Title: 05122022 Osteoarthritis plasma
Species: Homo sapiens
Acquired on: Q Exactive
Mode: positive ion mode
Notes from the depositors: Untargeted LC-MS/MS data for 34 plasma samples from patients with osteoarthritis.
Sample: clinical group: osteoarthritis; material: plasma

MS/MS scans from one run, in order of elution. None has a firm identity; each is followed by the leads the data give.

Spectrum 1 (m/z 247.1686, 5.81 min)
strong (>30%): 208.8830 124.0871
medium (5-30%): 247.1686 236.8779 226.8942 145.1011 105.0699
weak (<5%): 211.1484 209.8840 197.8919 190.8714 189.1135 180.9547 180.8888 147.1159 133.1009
Possibly a dimer of the ion at 124.0871. Small ions: 145.1011 C11H13+, 124.0871 C6H10N3+, 105.0699 C8H9+.

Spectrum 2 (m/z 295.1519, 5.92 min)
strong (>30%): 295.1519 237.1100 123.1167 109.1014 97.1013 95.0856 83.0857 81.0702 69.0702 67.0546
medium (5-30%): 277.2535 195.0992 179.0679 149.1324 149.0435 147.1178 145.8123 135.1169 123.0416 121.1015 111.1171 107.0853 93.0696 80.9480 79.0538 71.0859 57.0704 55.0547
Small ions: 149.1324 C11H17+, 135.1169 C10H15+, 123.1167 C9H15+, 121.1015 C9H13+, 111.1171 C8H15+, 109.1014 C8H13+, 107.0853 C8H11+, 97.1013 C7H13+, 95.0856 C7H11+, 93.0696 C7H9+, 83.0857 C6H11+, 81.0702 C6H9+, 79.0538 C6H7+, 71.0859 C5H11+, 69.0702 C5H9+, 67.0546 C5H7+, 57.0704 C4H9+, 55.0547 C4H7+. Ranked ion formulas (unconfirmed): C14H22F3O3+ (score 0.22, explains 93%); C14H24NaO5+ (score 0.11, explains 93%).

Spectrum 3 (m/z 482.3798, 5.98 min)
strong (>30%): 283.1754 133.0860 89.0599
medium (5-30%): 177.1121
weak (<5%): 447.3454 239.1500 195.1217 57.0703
Small ions: 133.0860 C6H13O3+, 89.0599 C4H9O2+.
